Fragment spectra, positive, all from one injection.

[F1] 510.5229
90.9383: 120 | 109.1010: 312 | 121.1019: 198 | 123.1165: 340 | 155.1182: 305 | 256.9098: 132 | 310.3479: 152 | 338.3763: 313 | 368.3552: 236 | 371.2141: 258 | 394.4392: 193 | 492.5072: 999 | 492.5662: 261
Tentative composition C33H68NO2+. Retention 60.1 min.

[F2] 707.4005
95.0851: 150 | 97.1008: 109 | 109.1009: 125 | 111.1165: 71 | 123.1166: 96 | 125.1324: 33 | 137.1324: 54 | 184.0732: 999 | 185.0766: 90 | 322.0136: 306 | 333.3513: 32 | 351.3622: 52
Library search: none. No formula scored well. Small ions: 137.1324 C10H17+, 123.1166 C9H15+, 111.1165 C8H15+, 109.1009 C8H13+, 97.1008 C7H13+, 95.0851 C7H11+. Retention 60.1 min.

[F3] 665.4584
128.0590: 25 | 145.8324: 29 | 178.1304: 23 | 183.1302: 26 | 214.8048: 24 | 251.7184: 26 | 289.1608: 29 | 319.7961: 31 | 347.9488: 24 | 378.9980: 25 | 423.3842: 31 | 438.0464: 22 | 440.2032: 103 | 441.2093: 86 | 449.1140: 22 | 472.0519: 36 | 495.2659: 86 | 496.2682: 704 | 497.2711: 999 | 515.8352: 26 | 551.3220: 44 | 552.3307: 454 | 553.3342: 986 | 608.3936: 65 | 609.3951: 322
Tentative composition C42H64O4P+. What was isolated is the M+2 isotope of that ion. Retention 60.1 min.

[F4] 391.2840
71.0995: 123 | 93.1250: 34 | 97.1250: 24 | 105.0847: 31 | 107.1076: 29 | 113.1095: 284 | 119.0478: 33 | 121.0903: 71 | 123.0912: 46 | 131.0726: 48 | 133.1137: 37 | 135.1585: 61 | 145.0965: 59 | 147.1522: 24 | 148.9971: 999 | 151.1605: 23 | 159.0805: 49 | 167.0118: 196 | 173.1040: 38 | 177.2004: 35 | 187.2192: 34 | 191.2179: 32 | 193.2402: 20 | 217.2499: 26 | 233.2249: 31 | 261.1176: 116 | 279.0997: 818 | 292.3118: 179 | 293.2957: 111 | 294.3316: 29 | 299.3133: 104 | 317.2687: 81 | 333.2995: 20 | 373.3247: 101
The ion is C24H39O4+. This scan alone may not settle the call. Some main peaks are unassigned, so the spectrum may be mixed. Retention 60.2 min.

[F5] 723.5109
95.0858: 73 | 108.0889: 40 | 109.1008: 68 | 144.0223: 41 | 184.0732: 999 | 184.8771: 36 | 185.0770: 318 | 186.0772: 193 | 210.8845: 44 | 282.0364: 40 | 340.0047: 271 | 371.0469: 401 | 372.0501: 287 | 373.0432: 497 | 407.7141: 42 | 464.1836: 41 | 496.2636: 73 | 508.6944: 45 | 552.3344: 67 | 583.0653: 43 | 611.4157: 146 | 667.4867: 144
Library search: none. No formula scored well. Small ions: 109.1008 C8H13+, 95.0858 C7H11+. Retention 60.5 min.

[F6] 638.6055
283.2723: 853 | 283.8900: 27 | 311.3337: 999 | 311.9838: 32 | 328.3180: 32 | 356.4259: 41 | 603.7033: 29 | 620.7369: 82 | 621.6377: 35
Tentative composition C40H80NO4+. This scan alone may not settle the call. Retention 60.6 min.

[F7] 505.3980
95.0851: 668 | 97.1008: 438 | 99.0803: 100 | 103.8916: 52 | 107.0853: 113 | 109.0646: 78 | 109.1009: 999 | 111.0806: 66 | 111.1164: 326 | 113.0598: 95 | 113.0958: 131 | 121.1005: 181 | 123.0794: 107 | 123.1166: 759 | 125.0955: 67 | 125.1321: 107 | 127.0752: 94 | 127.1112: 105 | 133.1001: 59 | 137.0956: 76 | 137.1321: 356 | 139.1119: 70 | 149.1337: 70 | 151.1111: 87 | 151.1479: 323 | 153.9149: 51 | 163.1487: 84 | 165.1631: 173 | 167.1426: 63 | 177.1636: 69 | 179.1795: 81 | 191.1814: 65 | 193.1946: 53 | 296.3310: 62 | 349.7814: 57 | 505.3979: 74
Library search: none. Ranked ion formulas (unconfirmed): C30H53N2O4+ 0.76. The first would be C30H52N2O4 as [M+H]+. Assuming C30H53N2O4+: fragment formulas: 296.3310 C20H42N+, 193.1946 C14H25+, 179.1795 C13H23+, 177.1636 C13H21+, 167.1426 C11H19O+, 165.1631 C12H21+, 163.1487 C12H19+, 151.1479 C11H19+, 151.1111 C10H15O+, 139.1119 C9H15O+, 137.1321 C10H17+, 137.0956 C9H13O+, 133.1001 C10H13+, 127.1112 C8H15O+, 127.0752 C7H11O2+, 125.1321 C9H17+, 125.0955 C8H13O+, 123.1166 C9H15+, 123.0794 C8H11O+, 121.1005 C9H13+, 113.0958 C7H13O+, 113.0598 C6H9O2+, 111.1164 C8H15+, 111.0806 C7H11O+, 109.1009 C8H13+, 109.0646 C7H9O+, 107.0853 C8H11+, 99.0803 C6H11O+, 97.1008 C7H13+, 95.0851 C7H11+. Retention 60.6 min.

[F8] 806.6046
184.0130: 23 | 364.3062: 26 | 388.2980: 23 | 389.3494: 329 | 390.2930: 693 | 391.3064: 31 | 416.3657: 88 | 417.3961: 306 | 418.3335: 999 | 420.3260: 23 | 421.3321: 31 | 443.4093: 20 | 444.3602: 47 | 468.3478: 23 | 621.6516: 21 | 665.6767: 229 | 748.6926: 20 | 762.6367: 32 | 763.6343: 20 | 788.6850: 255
The ion is C47H85NO7P+. This scan alone may not settle the call. Retention 60.7 min.
Peak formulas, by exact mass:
  444.3602 = C25H51NO3P+
  417.3961 = C28H51NO+•

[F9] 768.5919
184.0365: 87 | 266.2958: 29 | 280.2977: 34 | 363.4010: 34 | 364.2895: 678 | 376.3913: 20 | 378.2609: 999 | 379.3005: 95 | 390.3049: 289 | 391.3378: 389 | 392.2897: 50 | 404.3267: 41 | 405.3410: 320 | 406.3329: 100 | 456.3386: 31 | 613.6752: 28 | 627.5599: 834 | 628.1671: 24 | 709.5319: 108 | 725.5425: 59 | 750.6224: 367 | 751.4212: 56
Tentative composition C44H83NO7P+. This scan alone may not settle the call. Retention 60.7 min.

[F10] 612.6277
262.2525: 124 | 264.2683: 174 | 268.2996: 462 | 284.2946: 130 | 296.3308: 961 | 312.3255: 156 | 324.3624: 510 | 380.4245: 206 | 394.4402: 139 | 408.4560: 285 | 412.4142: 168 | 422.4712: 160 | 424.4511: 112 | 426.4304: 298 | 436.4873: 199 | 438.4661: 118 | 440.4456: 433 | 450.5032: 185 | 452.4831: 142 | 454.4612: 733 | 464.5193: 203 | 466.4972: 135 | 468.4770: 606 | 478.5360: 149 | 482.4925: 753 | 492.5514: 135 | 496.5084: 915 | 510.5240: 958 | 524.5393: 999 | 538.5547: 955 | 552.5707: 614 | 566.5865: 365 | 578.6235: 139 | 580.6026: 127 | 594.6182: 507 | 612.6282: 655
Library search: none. Ranked ion formulas (unconfirmed): C39H82NO3+ 0.87. The first would be C39H81NO3 as [M+H]+. Assuming C39H82NO3+: main product ions: 594.6182 C39H80NO2+, 580.6026 C38H78NO2+, 566.5865 C37H76NO2+, 552.5707 C36H74NO2+, 538.5547 C35H72NO2+, 524.5393 C34H70NO2+, 510.5240 C33H68NO2+, 496.5084 C32H66NO2+, 492.5514 C34H70N+, 482.4925 C31H64NO2+, 478.5360 C33H68N+, 468.4770 C30H62NO2+, 466.4972 C31H64NO+, 464.5193 C32H66N+, 454.4612 C29H60NO2+, 452.4831 C30H62NO+, 450.5032 C31H64N+, 440.4456 C28H58NO2+, 438.4661 C29H60NO+, 436.4873 C30H62N+, 426.4304 C27H56NO2+, 424.4511 C28H58NO+, 422.4712 C29H60N+, 412.4142 C26H54NO2+, 408.4560 C28H58N+, 394.4402 C27H56N+, 380.4245 C26H54N+, 324.3624 C22H46N+, 312.3255 C20H42NO+, 296.3308 C20H42N+, 284.2946 C18H38NO+, 268.2996 C18H38N+, 264.2683 C18H34N+, 262.2525 C18H32N+. Neutral losses: H2O to 594.6182, CH4O to 580.6026, C2H6O to 566.5865. Retention 60.8 min.

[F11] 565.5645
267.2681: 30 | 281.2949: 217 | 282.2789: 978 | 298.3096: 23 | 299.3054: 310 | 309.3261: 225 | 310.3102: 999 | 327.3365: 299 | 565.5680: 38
[M+H]+ of C36H72N2O2; probably N-[2-(hexadecanoylamino)ethyl]octadecanamide, CCCCCCCCCCCCCCCCCC(=O)NCCNC(=O)CCCCCCCCCCCCCCC or a near isomer. Class: Fatty Acyls. Retention 60.9 min.
Structure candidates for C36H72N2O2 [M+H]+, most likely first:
  N-[2-(hexadecanoylamino)ethyl]octadecanamide, CCCCCCCCCCCCCCCCCC(=O)NCCNC(=O)CCCCCCCCCCCCCCC (73%)
  none of these (27%)
Peak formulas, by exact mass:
  565.5680 = C36H73N2O2+ precursor
  327.3365 = C20H43N2O+
  310.3102 = C20H40NO+
  309.3261 = C20H41N2+
  299.3054 = C18H39N2O+
  282.2789 = C18H36NO+
  281.2949 = C18H37N2+

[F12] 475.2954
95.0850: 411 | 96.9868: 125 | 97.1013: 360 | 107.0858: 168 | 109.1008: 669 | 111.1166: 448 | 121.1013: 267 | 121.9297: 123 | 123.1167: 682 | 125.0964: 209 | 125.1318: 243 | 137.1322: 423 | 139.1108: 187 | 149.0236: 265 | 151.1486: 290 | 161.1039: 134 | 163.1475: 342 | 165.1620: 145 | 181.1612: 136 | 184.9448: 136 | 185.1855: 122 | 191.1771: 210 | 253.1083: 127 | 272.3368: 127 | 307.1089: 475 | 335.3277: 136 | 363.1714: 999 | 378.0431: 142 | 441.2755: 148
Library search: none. Ranked ion formulas (unconfirmed): C28H44O4P+ 0.71. The first would be C28H43O4P as [M+H]+. Assuming C28H44O4P+: assigned ions: 363.1714 C20H28O4P+, 307.1089 C16H20O4P+, 163.1475 C12H19+, 151.1486 C11H19+, 139.1108 C9H15O+, 137.1322 C10H17+, 125.1318 C9H17+, 125.0964 C8H13O+, 123.1167 C9H15+, 121.1013 C9H13+, 111.1166 C8H15+, 109.1008 C8H13+, 107.0858 C8H11+, 97.1013 C7H13+, 95.0850 C7H11+. Retention 61.0 min.

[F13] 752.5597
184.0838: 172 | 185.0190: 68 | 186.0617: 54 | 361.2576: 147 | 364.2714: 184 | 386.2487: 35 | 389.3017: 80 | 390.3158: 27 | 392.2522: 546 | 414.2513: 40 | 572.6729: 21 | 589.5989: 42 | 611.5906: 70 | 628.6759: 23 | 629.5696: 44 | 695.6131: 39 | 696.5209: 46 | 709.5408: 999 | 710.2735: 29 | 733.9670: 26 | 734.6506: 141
Tentative composition C43H79NO7P+. This scan alone may not settle the call. Retention 61.0 min.
Peak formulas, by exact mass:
  709.5408 = C41H76NO6P+•

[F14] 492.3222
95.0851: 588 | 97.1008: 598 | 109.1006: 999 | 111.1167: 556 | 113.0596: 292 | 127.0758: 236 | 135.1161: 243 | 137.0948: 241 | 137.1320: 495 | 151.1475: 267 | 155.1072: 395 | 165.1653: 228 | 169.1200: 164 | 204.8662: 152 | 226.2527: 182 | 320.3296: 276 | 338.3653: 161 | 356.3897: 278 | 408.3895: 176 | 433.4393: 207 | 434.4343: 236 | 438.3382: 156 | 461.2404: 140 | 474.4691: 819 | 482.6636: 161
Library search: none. No formula scored well. Small ions: 155.1072 C9H15O2+, 151.1475 C11H19+, 137.1320 C10H17+, 135.1161 C10H15+, 127.0758 C7H11O2+, 113.0596 C6H9O2+, 111.1167 C8H15+, 109.1006 C8H13+, 97.1008 C7H13+, 95.0851 C7H11+. Retention 61.0 min.

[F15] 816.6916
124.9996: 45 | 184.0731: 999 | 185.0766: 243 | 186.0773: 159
A weak lead: SM 41:2;O2, C46H91N2O6P, [M+NH4]+. This scan alone may not settle the call. Retention 61.1 min.
Peak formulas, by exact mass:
  186.0773 = C11H10N2O+•
  184.0731 = C5H15NO4P+
  124.9996 = C2H6O4P+

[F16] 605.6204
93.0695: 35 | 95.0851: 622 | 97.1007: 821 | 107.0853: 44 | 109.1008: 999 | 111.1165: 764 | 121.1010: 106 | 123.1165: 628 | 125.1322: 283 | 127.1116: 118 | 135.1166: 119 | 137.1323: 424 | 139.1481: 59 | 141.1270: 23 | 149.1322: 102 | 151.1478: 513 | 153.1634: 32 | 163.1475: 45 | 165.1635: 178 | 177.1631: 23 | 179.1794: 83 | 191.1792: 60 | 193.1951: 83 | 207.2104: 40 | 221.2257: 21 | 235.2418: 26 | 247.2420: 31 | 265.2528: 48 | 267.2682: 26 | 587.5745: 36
C41H81O2+; most likely C41H80O2 as [M+H]+. No structure assigned. Retention 61.3 min.
Peak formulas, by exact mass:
  265.2528 = C18H33O+
  207.2104 = C15H27+
  193.1951 = C14H25+
  191.1792 = C14H23+
  179.1794 = C13H23+
  165.1635 = C12H21+
  163.1475 = C12H19+
  151.1478 = C11H19+
  149.1322 = C11H17+
  139.1481 = C10H19+
  137.1323 = C10H17+
  135.1166 = C10H15+
  127.1116 = C8H15O+
  125.1322 = C9H17+
  123.1165 = C9H15+
  121.1010 = C9H13+
  111.1165 = C8H15+
  109.1008 = C8H13+
  107.0853 = C8H11+
  97.1007 = C7H13+
  95.0851 = C7H11+

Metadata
Source: Homo sapiens
Instrument: LTQ Orbitrap Velos
Study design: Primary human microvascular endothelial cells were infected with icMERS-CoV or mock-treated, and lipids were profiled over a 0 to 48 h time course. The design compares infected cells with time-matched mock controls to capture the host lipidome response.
Run details: time: 0 h; material: primary human microvascular endothelial cells; method: lipidomics, positive mode, HSS T3 column, LTQ Orbitrap Velos; extract: MPLEx chloroform phase (lipids); treatment: mock infection
Data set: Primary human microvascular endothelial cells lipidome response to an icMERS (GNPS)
